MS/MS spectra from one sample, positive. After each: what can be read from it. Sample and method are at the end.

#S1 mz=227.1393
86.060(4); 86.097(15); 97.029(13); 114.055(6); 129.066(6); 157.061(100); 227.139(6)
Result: Tentatively pentobarbital, CCCC(C)C1(CC)C(=O)NC(=O)NC1=O (C11H18N2O3, [M+H]+). Retention time: 127 s.
Peak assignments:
- 227.139 C11H19N2O3+ (precursor)
- 157.061 C6H9N2O3+
- 129.066 C5H9N2O2+
- 114.055 C5H8NO2+
- 97.029 C5H5O2+
- 86.097 C5H12N+
- 86.060 C4H8NO+
Possible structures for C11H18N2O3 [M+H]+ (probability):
- pentobarbital, CCCC(C)C1(CC)C(=O)NC(=O)NC1=O (0.61)
- Amobarbital, CCC1(CCC(C)C)C(=O)N=C(O)NC1=O (0.14)
- 5-ethyl-5-pentan-3-yl-1,3-diazinane-2,4,6-trione, CCC(CC)C1(CC)C(=O)NC(=O)NC1=O (0.08)
- something else (0.17)

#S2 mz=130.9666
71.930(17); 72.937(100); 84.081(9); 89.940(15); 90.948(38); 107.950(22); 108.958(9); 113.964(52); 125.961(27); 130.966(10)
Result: Reads as inorganic or metal-containing ion. Retention time: 124 s.

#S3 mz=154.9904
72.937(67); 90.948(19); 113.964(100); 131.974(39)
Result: Reads as inorganic or metal-containing ion. Retention time: 123 s.

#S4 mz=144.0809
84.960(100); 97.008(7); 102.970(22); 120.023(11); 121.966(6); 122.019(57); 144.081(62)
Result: Tentative composition C10H10N+. May be an in-source fragment. Some main peaks are unassigned, so the spectrum may be mixed. Retention time: 122 s.

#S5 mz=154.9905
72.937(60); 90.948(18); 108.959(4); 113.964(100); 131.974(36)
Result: Reads as inorganic or metal-containing ion. Retention time: 133 s.

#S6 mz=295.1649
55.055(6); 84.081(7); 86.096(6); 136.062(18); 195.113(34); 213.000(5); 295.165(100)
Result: Composition C15H23N2O4+; not identified further. A better scan would help confirm this. Retention time: 129 s.
Peak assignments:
- 295.165 C15H23N2O4+ (precursor)
- 195.113 C10H15N2O2+
- 86.096 C5H12N+
- 84.081 C5H10N+
- 55.055 C4H7+

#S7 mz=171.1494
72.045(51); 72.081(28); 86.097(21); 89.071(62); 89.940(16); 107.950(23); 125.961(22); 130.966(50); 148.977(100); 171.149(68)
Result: Tentative composition C9H19N2O+. Retention time: 142 s.

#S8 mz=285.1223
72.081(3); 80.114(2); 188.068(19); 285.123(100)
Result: Tentative composition C16H17N2O3+. A better scan would help confirm this. Retention time: 140 s.

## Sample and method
Organism: Rattus
Mass spectrometer: Q Exactive
Preparation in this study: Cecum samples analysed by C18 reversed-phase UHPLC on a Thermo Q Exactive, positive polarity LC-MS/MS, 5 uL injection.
Material: cecum
Method: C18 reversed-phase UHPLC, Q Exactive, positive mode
Data set: SEED - Rat Cecum
Accession: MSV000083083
